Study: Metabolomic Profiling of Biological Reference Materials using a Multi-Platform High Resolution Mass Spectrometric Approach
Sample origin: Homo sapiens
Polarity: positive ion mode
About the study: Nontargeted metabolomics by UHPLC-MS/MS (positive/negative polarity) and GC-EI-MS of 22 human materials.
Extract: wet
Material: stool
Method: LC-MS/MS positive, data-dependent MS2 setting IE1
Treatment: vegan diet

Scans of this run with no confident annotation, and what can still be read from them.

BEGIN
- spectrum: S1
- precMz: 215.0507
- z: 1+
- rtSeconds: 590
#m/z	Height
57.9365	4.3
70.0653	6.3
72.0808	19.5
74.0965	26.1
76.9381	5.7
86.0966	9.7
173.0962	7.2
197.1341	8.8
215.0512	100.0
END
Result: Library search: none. No formula scored well.

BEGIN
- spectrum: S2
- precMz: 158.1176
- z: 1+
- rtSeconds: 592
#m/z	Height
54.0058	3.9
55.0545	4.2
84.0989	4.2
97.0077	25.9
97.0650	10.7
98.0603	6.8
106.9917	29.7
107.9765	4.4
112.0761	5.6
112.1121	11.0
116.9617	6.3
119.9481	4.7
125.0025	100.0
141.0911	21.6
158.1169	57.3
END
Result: The ion is C8H16NO2+. This scan alone may not settle the call.

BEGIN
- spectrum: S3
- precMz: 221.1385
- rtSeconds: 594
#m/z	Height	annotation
58.0416	14.6
69.0698	4.2	C5H9+
73.0284	64.3	C3H5O2+
80.0545	31.7
87.0439	5.5	C4H7O2+
89.0596	100.0	C4H9O2+
102.0673	17.0
112.0394	5.0
115.0752	4.6	C6H11O2+
121.0646	6.8	C8H9O+
124.0806	4.3
133.0858	37.0	C6H13O3+ loss of C4H8O2
133.1013	6.4
137.0709	5.6
147.1167	8.3
149.0708	50.3
161.1322	10.4
175.0747	5.2
175.1115	17.2
175.1488	4.3
203.0698	4.0
203.1067	6.9
END
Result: C10H21O5+; most likely C10H20O5 as [M+H]+. No structure assigned.
Structure candidates, most likely first: 15-Crown-5, C1COCCOCCOCCOCCO1 as [M+H]+ 24% | pentaethylene glycol, OCCOCCOCCOCCOCCO as [M+H-H2O]+ 4% | other 72%
